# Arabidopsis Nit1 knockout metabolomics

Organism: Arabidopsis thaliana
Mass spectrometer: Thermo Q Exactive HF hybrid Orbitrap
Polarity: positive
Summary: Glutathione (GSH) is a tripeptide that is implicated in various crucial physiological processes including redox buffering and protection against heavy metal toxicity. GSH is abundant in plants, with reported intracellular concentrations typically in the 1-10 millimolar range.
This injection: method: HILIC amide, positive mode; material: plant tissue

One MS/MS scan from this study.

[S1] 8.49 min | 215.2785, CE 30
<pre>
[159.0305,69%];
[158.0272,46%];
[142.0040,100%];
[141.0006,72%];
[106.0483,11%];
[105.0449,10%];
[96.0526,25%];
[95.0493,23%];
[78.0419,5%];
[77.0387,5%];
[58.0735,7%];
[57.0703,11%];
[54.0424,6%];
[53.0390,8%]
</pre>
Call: No annotation. The spectrum may be mixed.
